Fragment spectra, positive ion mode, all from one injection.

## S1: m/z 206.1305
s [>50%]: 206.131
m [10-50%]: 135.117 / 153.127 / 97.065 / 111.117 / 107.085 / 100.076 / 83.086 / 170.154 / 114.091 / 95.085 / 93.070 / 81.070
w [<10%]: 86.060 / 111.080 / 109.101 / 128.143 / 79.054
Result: Tentative composition C10H21ClNO+. It comes off at 320 s.
Annotated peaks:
206.131 = C10H21ClNO+ precursor
170.154 = C10H20NO+ loss of HCl
128.143 = C8H18N+ loss of C2H3ClO
114.091 = C6H12NO+ loss of C4H9Cl
111.117 = C8H15+ loss of C2H6ClNO
111.080 = C7H11O+ loss of C3H10ClN
109.101 = C8H13+ loss of C2H8ClNO
107.085 = C8H11+ loss of C2H10ClNO
100.076 = C5H10NO+
97.065 = C6H9O+
95.085 = C7H11+
93.070 = C7H9+
86.060 = C4H8NO+
83.086 = C6H11+
81.070 = C6H9+
79.054 = C6H7+

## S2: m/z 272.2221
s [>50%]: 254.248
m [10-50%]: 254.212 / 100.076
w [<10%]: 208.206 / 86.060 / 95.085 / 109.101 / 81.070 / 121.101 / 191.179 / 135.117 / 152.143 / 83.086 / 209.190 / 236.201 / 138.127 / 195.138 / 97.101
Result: The ion is C15H30NO3+. It comes off at 322 s.

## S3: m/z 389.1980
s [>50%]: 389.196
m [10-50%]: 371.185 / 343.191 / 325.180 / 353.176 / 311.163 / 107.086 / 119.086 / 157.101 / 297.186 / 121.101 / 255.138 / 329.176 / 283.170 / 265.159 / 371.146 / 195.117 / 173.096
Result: Likely metal adduct ion. It comes off at 304 s.

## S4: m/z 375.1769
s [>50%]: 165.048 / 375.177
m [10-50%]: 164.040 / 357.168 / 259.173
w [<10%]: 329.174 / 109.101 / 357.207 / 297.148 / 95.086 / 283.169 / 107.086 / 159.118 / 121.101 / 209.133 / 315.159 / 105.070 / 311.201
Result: By mass alone: 121.101 C9H13+, 109.101 C8H13+, 107.086 C8H11+, 105.070 C8H9+, 95.086 C7H11+. It comes off at 313 s.

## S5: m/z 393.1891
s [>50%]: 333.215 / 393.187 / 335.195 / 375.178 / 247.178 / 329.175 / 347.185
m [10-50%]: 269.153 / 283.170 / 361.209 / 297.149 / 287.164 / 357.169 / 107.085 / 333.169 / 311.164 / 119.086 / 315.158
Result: Ion C21H29O7+, likely [M+H]+ of C21H28O7; structure open. This scan alone may not settle the call. It comes off at 304 s.
Annotated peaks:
393.187 = C21H29O7+ precursor
357.169 = C21H25O5+ loss of 2 H2O
347.185 = C20H27O5+ loss of CH2O2
333.169 = C19H25O5+ loss of C2H4O2
329.175 = C20H25O4+ loss of CH2O2 + H2O
315.158 = C19H23O4+ loss of C2H6O3
311.164 = C20H23O3+ loss of CH6O4
297.149 = C19H21O3+ loss of C2H8O4
287.164 = C18H23O3+
283.170 = C19H23O2+
269.153 = C18H21O2+
119.086 = C9H11+
107.085 = C8H11+

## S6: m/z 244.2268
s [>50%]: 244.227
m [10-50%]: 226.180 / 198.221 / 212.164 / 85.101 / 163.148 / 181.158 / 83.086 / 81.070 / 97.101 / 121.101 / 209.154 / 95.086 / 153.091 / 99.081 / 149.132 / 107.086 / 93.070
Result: Tentative composition C14H30NO2+. It comes off at 320 s.
Annotated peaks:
244.227 = C14H30NO2+ precursor
198.221 = C13H28N+ loss of CH2O2
181.158 = C12H21O+ loss of C2H9NO
163.148 = C12H19+ loss of C2H11NO2
149.132 = C11H17+ loss of C3H13NO2
121.101 = C9H13+
107.086 = C8H11+
99.081 = C6H11O+
97.101 = C7H13+
95.086 = C7H11+
93.070 = C7H9+
85.101 = C6H13+
83.086 = C6H11+
81.070 = C6H9+

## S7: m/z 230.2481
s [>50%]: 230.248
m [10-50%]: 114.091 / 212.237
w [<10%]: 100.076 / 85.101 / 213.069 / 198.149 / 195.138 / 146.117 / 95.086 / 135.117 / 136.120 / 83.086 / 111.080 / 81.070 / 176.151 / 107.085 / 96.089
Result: Ion C14H32NO+, likely [M+H]+ of C14H31NO; structure open. It comes off at 319 s.

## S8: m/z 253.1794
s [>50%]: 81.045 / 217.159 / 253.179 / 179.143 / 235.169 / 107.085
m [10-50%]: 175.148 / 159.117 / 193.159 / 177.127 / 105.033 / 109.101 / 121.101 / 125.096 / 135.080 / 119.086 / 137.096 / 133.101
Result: Ion C15H25O3+, likely [M+H]+ of C15H24O3; structure open. It comes off at 326 s.
Annotated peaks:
253.179 = C15H25O3+ precursor
235.169 = C15H23O2+ loss of H2O
217.159 = C15H21O+ loss of 2 H2O
193.159 = C13H21O+ loss of C2H4O2
179.143 = C12H19O+ loss of C3H6O2
177.127 = C12H17O+ loss of C3H8O2
175.148 = C13H19+ loss of C2H6O3
159.117 = C12H15+ loss of C3H10O3
137.096 = C9H13O+
135.080 = C9H11O+
133.101 = C10H13+
125.096 = C8H13O+
121.101 = C9H13+
119.086 = C9H11+
109.101 = C8H13+
107.085 = C8H11+
105.033 = C7H5O+
Possible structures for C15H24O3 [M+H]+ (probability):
7-methylidene-10-oxo-4-propan-2-ylundec-5-enoic acid, C=C(C=CC(CCC(=O)O)C(C)C)CCC(C)=O 0.06
tricinonoic acid, C=C(C=CC(CCC(C)=O)C(C)C)CCC(=O)O 0.04
none of these 0.90

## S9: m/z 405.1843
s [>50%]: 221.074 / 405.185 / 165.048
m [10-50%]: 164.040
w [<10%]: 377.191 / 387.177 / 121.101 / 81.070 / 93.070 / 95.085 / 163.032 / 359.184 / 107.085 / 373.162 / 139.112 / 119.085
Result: Ranked ion formulas (unconfirmed): C21H29N2O4S+ 0.60. The first would be C21H28N2O4S as [M+H]+. If C21H29N2O4S+: fragments: 221.074 C11H13N2OS+, 165.048 C8H9N2S+, 121.101 C9H13+. It comes off at 316 s.

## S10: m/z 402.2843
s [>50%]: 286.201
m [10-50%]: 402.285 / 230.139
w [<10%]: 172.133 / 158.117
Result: Tentative composition C21H40NO6+. It comes off at 330 s.
Annotated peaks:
402.285 = C21H40NO6+ precursor
286.201 = C15H28NO4+
230.139 = C11H20NO4+
172.133 = C9H18NO2+

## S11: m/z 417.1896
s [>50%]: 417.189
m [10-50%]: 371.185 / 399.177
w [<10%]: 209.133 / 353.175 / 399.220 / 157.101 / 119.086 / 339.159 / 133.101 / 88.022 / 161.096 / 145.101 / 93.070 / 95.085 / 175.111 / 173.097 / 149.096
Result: Tentative composition C23H29O7+. It comes off at 302 s.
Annotated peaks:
417.189 = C23H29O7+ precursor
371.185 = C22H27O5+ loss of CH2O2
353.175 = C22H25O4+ loss of CH2O2 + H2O
339.159 = C21H23O4+ loss of C2H6O3
209.133 = C16H17+
175.111 = C12H15O+
173.097 = C12H13O+
161.096 = C11H13O+
157.101 = C12H13+
149.096 = C10H13O+
145.101 = C11H13+
133.101 = C10H13+
119.086 = C9H11+
95.085 = C7H11+
93.070 = C7H9+

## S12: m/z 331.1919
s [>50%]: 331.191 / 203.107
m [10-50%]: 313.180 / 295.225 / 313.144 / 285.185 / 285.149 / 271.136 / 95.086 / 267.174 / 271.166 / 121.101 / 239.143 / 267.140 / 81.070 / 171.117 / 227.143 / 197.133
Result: Tentative composition C20H27O4+. This scan alone may not settle the call. It comes off at 308 s.
Annotated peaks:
331.191 = C20H27O4+ precursor
313.180 = C20H25O3+ loss of H2O
285.185 = C19H25O2+ loss of CH2O2
285.149 = C18H21O3+ loss of C2H6O
267.174 = C19H23O+ loss of CH2O2 + H2O
239.143 = C17H19O+ loss of C3H8O3
227.143 = C16H19O+
203.107 = C13H15O2+
197.133 = C15H17+
171.117 = C13H15+
121.101 = C9H13+
95.086 = C7H11+
81.070 = C6H9+

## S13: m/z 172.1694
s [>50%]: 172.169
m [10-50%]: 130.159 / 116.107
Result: Ion C10H22NO+, likely [M+H]+ of C10H21NO; structure open. It comes off at 319 s.
Annotated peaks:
172.169 = C10H22NO+ precursor
130.159 = C8H20N+ loss of C2H2O
116.107 = C6H14NO+ loss of C4H8
Possible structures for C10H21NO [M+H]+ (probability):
N,N-Dibutylacetamide, CCCCN(CCCC)C(C)=O 0.39
none of these 0.61

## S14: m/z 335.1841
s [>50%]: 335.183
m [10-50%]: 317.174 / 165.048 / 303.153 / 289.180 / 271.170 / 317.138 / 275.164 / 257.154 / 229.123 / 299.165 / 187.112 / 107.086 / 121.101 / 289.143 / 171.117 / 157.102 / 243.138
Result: Mass differences fit H2O to 317.174, C2H6O to 289.143, C2H4O2 to 275.164. By mass alone: 171.117 C13H15+, 157.102 C12H13+, 121.101 C9H13+, 107.086 C8H11+. It comes off at 308 s.

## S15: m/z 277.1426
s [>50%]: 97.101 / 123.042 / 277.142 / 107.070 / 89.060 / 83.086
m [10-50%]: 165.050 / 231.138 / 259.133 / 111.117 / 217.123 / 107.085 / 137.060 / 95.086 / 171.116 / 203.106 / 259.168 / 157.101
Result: The ion is C16H21O4+. This scan alone may not settle the call. It comes off at 305 s.
Annotated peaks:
277.142 = C16H21O4+ precursor
259.133 = C16H19O3+ loss of H2O
231.138 = C15H19O2+ loss of CH2O2
217.123 = C14H17O2+ loss of C2H4O2
171.116 = C13H15+
157.101 = C12H13+
137.060 = C8H9O2+
111.117 = C8H15+
107.085 = C8H11+
107.070 = C4H11O3+
97.101 = C7H13+
95.086 = C7H11+
83.086 = C6H11+

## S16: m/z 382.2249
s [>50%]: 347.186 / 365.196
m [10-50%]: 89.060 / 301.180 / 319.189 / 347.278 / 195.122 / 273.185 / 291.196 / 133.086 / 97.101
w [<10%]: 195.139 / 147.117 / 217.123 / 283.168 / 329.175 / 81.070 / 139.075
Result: By mass alone: 147.117 C11H15+, 133.086 C6H13O3+, 97.101 C7H13+, 89.060 C4H9O2+, 81.070 C6H9+. Possible markers: 133.086 (polyethylene glycol unit), 89.060 (polyethylene glycol unit). It comes off at 307 s.

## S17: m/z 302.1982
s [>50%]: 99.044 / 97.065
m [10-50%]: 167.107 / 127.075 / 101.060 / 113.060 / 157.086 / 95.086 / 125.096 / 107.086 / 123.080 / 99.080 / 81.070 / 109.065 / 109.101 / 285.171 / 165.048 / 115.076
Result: Ranked ion formulas (unconfirmed): C14H29N3O2P+ 0.23. Mass differences fit NH3 to 285.171. By mass alone: 157.086 C8H13O3+, 127.075 C7H11O2+, 125.096 C8H13O+, 123.080 C8H11O+, 115.076 C6H11O2+, 113.060 C6H9O2+, 109.101 C8H13+, 109.065 C7H9O+, 107.086 C8H11+, 101.060 C5H9O2+, 99.080 C6H11O+, 99.044 C5H7O2+, 97.065 C6H9O+, 95.086 C7H11+, 81.070 C6H9+. It comes off at 303 s.

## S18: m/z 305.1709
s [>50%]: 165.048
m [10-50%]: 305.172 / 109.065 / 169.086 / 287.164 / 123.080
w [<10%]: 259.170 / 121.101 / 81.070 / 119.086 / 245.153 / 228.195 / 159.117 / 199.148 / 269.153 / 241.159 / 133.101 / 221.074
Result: Tentative composition C16H26NaO4+. This ion alone may not settle the call. It comes off at 321 s.

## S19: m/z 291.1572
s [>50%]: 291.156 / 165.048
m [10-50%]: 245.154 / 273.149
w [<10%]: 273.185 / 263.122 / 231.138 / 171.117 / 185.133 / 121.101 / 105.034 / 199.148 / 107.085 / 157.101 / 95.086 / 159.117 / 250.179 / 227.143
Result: By mass alone: 159.117 C12H15+, 157.101 C12H13+, 121.101 C9H13+, 107.085 C8H11+, 95.086 C7H11+. It comes off at 323 s.

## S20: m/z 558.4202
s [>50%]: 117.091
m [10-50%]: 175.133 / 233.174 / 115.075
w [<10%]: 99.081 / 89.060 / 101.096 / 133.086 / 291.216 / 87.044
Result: [M+NH4]+ of C27H56O10; best candidate, uncertain: PPG (9), CC(O)COC(C)COC(C)COC(C)COC(C)COC(C)COC(C)COC(C)COC(C)CO. It comes off at 316 s.
Annotated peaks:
233.174 = C12H25O4+
175.133 = C9H19O3+
117.091 = C6H13O2+
115.075 = C6H11O2+
101.096 = C6H13O+
99.081 = C6H11O+
89.060 = C4H9O2+
Possible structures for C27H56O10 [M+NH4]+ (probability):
PPG (9), CC(O)COC(C)COC(C)COC(C)COC(C)COC(C)COC(C)COC(C)COC(C)CO 0.66
none of these 0.34

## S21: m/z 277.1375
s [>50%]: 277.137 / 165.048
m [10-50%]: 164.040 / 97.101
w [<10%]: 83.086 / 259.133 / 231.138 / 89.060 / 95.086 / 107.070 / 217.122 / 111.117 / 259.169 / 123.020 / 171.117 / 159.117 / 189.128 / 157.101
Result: Tentative composition C15H21N2OS+. It comes off at 315 s.
Annotated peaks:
277.137 = C15H21N2OS+ precursor
165.048 = C8H9N2S+
164.040 = C8H8N2S+•
97.101 = C7H13+
95.086 = C7H11+
83.086 = C6H11+

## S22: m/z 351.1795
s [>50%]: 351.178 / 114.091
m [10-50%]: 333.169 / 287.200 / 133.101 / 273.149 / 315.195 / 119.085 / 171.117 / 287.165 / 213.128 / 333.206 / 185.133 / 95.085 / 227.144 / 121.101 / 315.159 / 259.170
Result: Mass differences fit H2O to 333.169, 2 H2O to 315.159, CH2O2 + H2O to 287.165, C6H12O6 to 171.117. By mass alone: 171.117 C13H15+, 133.101 C10H13+, 121.101 C9H13+, 119.085 C9H11+, 114.091 C6H12NO+, 95.085 C7H11+. It comes off at 317 s.

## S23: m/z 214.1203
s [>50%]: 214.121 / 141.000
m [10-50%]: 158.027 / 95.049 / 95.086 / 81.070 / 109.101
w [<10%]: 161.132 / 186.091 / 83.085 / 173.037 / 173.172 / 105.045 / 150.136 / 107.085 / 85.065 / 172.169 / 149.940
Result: The ion is C12H17NNaO+. This ion alone may not settle the call. It comes off at 309 s.

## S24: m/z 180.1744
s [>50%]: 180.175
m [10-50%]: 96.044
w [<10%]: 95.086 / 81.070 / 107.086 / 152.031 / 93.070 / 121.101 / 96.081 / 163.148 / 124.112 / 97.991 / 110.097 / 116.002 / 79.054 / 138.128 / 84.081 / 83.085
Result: The ion is C12H22N+. May be an in-source fragment. It comes off at 329 s.
Annotated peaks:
180.175 = C12H22N+ precursor
163.148 = C12H19+ loss of NH3
138.128 = C9H16N+ loss of C3H6
124.112 = C8H14N+ loss of C4H8
121.101 = C9H13+ loss of C3H9N
110.097 = C7H12N+ loss of C5H10
107.086 = C8H11+ loss of C4H11N
96.081 = C6H10N+ loss of C6H12
95.086 = C7H11+ loss of C5H11N
93.070 = C7H9+ loss of C5H13N
84.081 = C5H10N+ loss of C7H12
83.085 = C6H11+ loss of C6H11N
81.070 = C6H9+ loss of C6H13N
79.054 = C6H7+

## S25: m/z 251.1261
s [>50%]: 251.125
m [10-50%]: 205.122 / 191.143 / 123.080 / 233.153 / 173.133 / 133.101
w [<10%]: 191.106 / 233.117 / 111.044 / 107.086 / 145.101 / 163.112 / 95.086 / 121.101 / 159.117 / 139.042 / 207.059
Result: Ion C12H20NaO4+, likely [M+Na]+ of C12H20O4; structure open. It comes off at 304 s.
Annotated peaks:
251.125 = C12H20NaO4+ precursor
191.106 = C12H15O2+ loss of H5NaO2
163.112 = C11H15O+ loss of CH5NaO3
159.117 = C12H15+ loss of H5NaO4
145.101 = C11H13+
133.101 = C10H13+
123.080 = C8H11O+
121.101 = C9H13+
111.044 = C6H7O2+
107.086 = C8H11+
95.086 = C7H11+

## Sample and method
Source given for the study: environmental samples
MS platform: Q Exactive
Extract: solid phase extraction (PPL), methanol
Material: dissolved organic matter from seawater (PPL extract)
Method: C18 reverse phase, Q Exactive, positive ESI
Study: Lab ETNP 2017 and 2018
